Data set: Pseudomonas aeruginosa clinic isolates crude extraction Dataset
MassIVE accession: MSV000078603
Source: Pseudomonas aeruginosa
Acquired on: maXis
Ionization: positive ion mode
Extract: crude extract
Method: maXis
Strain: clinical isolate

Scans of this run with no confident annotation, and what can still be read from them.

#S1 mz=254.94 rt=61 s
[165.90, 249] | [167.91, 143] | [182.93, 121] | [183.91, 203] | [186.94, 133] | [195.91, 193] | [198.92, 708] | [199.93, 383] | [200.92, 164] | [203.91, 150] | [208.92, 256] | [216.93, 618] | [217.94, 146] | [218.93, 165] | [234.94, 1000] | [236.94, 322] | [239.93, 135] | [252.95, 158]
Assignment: Likely inorganic or metal-containing ion. (p = 0.65)

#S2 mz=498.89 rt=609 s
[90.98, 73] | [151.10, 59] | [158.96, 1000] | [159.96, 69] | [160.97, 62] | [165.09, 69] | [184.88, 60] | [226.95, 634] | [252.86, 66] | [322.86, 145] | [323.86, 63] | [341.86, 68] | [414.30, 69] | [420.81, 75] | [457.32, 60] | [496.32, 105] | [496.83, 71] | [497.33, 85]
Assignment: Likely inorganic or metal-containing ion. (p = 0.65)

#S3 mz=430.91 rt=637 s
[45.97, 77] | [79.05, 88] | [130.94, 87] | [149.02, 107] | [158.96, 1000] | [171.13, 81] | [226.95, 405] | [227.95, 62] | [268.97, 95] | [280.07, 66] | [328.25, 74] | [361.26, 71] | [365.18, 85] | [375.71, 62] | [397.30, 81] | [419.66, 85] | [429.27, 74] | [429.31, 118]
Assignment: Likely inorganic or metal-containing ion. A better scan would help confirm this. (p = 0.69)

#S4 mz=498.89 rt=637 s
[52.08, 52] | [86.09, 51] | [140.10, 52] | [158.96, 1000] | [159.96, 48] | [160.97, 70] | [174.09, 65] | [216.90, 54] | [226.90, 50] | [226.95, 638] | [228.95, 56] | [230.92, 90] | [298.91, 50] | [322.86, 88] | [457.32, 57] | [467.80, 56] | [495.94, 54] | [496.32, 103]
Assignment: Likely inorganic or metal-containing ion. (p = 0.65)

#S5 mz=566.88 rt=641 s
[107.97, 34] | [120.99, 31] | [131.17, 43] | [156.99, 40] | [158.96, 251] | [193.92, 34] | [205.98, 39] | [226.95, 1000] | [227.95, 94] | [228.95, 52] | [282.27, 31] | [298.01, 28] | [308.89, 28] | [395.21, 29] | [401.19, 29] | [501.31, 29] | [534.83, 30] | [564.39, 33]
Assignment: Likely inorganic or metal-containing ion. (p = 0.80)

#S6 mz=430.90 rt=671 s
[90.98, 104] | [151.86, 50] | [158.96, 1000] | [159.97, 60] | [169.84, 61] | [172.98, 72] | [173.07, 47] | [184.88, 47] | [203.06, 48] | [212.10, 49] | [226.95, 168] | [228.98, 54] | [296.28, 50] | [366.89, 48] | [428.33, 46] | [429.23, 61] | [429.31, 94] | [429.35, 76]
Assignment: Likely inorganic or metal-containing ion. A better scan would help confirm this. (p = 0.73)

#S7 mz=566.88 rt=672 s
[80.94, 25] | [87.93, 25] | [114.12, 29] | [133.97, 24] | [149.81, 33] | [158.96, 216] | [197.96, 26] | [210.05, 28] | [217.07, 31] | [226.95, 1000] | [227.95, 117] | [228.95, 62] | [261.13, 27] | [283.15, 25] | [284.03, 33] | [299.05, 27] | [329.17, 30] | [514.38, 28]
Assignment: Likely inorganic or metal-containing ion. (p = 0.80)

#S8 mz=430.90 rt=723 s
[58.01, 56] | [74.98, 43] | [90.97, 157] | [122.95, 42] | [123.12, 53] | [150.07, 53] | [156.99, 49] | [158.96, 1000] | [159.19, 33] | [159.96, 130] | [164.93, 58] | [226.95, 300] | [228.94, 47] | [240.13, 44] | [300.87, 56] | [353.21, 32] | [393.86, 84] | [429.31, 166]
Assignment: Likely inorganic or metal-containing ion. (p = 0.80)

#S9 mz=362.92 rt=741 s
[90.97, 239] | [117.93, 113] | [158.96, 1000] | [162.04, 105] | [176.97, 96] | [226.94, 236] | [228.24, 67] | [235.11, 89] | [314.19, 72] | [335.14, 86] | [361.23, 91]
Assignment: Likely inorganic or metal-containing ion. (p = 0.65)

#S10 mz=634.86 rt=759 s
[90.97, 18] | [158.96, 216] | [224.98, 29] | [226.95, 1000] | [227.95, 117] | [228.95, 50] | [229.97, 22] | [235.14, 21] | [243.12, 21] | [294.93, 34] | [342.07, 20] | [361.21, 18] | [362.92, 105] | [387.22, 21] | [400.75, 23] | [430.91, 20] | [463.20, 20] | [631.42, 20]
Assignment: Likely inorganic or metal-containing ion. (p = 0.80)

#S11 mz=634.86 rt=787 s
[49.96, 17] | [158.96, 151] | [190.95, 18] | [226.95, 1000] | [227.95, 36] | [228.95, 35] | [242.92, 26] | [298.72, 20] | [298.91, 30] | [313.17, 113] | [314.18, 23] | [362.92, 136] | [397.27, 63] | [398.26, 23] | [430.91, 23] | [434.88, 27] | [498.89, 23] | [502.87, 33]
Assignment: Likely inorganic or metal-containing ion. (p = 0.80)

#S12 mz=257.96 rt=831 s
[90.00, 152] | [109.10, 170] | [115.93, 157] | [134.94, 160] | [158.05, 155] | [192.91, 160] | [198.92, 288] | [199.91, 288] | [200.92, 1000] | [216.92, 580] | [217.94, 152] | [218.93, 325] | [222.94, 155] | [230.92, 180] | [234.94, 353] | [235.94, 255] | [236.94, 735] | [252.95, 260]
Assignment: Likely inorganic or metal-containing ion. (p = 0.65)

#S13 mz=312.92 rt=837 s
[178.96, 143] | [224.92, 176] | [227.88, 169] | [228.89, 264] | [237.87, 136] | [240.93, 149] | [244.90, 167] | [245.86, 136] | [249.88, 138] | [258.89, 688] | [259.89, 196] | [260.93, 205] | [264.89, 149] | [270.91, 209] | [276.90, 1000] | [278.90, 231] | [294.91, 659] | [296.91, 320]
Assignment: Likely inorganic or metal-containing ion. (p = 0.65)
